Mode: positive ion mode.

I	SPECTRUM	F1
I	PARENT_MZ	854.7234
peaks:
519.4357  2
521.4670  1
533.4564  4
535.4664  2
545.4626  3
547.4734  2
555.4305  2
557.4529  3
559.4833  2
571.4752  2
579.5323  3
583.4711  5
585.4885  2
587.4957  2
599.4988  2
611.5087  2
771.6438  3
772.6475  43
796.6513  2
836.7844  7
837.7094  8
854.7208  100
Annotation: Ion formula probably C54H96NO6+. Class: Glycerolipids. Estimated probability 0.89. Observed at 589 s.

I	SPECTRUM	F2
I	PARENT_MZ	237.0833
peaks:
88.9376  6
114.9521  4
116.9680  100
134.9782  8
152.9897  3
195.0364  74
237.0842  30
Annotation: Reads as calcium adduct ion (CaC8H21O3S+). Estimated probability 0.93. Observed at 590 s.

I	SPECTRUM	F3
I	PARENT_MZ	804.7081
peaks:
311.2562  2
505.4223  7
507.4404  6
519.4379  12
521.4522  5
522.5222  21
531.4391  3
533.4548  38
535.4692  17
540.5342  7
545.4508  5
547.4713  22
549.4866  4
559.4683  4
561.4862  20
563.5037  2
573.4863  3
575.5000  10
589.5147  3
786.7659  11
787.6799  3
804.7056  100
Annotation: Ion formula probably C50H94NO6+. Estimated probability 0.87. Observed at 591 s.

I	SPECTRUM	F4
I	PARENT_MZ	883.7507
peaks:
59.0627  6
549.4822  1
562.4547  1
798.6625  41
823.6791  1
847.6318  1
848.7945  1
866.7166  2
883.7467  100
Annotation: Ion formula probably C55H99N2O6+. Another ion of the same compound would help confirm this. Estimated probability 0.55. Observed at 592 s.

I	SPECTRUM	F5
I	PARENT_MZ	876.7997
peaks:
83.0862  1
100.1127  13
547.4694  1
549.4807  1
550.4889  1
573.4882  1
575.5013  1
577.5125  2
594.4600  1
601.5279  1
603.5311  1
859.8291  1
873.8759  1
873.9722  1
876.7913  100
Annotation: Fragments with one fitting formula: 100.1127 C6H14N+, 83.0862 C6H11+. No formula scored well. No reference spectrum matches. Observed at 609 s.

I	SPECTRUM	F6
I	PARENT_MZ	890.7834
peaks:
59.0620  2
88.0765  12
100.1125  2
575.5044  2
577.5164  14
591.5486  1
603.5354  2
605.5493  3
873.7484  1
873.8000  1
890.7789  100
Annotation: Ion formula probably C55H104NO7+. Observed at 611 s.

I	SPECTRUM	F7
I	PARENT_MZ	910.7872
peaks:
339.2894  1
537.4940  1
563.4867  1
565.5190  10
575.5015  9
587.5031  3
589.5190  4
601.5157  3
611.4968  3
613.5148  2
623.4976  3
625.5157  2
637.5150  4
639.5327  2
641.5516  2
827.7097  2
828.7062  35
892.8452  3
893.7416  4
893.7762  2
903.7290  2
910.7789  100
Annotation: No formula scored well. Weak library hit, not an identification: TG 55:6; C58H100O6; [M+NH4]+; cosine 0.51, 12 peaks. Observed at 622 s.

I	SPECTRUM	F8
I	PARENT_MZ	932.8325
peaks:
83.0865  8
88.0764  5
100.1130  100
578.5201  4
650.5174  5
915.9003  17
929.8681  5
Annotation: Fragments with one fitting formula: 100.1130 C6H14N+, 88.0764 C4H10NO+, 83.0865 C6H11+. No formula scored well. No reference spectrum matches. Observed at 634 s.

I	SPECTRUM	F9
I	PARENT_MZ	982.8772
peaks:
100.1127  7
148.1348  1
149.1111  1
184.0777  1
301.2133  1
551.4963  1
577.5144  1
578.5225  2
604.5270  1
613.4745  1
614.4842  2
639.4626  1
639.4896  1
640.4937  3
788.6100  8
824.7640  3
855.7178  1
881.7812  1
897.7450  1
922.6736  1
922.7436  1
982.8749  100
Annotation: Fragments with one fitting formula: 100.1127 C6H14N+. No formula scored well. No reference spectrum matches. Observed at 635 s.

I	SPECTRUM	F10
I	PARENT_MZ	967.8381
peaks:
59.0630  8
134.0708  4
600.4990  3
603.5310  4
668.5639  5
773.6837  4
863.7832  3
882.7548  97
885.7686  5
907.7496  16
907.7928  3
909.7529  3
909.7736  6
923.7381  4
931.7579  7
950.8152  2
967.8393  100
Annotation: Ion formula probably C61H111N2O6+. Another ion of the same compound would help confirm this. Estimated probability 0.78. Observed at 638 s.

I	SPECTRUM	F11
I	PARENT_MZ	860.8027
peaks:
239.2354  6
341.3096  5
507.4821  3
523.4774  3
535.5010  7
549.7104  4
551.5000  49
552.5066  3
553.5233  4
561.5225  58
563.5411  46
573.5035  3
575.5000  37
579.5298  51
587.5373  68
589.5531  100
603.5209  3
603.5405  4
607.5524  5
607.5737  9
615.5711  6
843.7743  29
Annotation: Losses from the precursor: NH3 to 843.7743. Peaks explained: 589.5531 C39H73O3+, 587.5373 C39H71O3+. Ion formula probably C55H106NO5+. Observed at 649 s.

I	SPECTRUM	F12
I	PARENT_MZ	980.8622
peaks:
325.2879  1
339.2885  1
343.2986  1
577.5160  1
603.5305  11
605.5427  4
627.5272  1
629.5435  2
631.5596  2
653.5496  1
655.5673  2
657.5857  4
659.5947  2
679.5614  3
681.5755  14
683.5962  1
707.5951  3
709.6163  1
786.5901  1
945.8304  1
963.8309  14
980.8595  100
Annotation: Composition C63H114NO6+; not identified further. Observed at 653 s.

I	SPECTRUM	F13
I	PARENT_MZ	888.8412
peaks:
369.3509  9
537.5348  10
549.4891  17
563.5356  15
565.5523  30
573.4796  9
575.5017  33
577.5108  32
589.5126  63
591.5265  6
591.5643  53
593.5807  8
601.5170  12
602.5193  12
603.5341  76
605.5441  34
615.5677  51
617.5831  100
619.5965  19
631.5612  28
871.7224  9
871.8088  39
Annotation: Ion formula probably C57H110NO5+. A better scan would help confirm this. Observed at 666 s.

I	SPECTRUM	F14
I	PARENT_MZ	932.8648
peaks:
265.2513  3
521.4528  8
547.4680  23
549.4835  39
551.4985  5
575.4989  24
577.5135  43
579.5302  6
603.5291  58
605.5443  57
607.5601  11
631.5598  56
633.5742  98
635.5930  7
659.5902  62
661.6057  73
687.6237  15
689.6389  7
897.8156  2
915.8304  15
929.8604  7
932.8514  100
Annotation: Composition C59H114NO6+; not identified further. A better scan would help confirm this. Observed at 667 s.

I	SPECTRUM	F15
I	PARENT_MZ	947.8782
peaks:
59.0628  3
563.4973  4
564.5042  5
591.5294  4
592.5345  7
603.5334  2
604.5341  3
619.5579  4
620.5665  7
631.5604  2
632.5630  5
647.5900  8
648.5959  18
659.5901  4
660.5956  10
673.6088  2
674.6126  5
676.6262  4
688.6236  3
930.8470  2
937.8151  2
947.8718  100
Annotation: Ion formula probably C59H115N2O6+. Another ion of the same compound would help confirm this. Estimated probability 0.65. Observed at 667 s.

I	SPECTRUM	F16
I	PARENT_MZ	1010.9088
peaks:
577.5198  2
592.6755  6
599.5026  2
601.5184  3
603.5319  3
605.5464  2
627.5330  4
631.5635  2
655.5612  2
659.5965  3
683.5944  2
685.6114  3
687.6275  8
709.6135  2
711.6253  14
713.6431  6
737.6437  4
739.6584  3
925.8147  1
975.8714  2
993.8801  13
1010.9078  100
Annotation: Losses from the precursor: NH3 to 993.8801, H2O + NH3 to 975.8714. Ion formula probably C65H120NO6+. Estimated probability 0.80. Observed at 673 s.

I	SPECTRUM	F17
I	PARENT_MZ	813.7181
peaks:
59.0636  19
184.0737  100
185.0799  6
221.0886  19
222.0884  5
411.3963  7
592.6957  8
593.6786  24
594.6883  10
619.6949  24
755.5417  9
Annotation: A weak lead: SM 43:0;O2, C48H99N2O6P, [M+H-H2O]+. Estimated probability 0.59. Observed at 674 s.

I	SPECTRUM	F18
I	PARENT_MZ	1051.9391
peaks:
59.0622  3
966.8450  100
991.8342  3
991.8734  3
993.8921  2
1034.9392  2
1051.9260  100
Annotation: Ion formula probably C67H123N2O6+. Another ion of the same compound would help confirm this. Estimated probability 0.78. Observed at 676 s.

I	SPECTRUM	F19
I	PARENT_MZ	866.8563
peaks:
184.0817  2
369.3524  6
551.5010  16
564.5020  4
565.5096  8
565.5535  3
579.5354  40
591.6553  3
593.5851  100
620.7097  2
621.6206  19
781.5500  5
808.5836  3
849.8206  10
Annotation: No formula scored well. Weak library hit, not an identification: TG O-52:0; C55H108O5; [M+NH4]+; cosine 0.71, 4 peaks. Observed at 693 s.

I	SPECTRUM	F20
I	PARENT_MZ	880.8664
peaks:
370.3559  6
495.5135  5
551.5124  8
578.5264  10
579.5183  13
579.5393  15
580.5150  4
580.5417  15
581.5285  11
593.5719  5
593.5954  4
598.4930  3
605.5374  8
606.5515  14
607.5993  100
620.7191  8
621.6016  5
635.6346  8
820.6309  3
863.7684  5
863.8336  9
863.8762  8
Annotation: Ion formula probably C56H114NO5+. Observed at 700 s.

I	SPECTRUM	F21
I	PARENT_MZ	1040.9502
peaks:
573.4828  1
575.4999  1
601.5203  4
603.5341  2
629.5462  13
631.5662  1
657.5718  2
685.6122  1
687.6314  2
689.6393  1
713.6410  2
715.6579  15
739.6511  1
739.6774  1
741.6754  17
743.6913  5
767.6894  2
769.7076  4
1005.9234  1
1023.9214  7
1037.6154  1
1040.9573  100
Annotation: Losses from the precursor: NH3 to 1023.9214. C67H126NO6+; most likely C67H122O6 as [M+NH4]+. No structure assigned. Estimated probability 0.72. Observed at 700 s.

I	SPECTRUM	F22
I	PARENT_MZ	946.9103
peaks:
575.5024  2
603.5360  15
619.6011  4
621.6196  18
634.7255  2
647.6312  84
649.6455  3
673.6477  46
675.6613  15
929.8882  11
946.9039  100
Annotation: Losses from the precursor: NH3 to 929.8882. No formula scored well. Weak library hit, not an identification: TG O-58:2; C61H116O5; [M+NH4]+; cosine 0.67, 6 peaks. Observed at 711 s.

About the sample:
Source: Homo sapiens
Strain: HepG2
Material: cultured liver cells
Method: positive mode QTOF
Title: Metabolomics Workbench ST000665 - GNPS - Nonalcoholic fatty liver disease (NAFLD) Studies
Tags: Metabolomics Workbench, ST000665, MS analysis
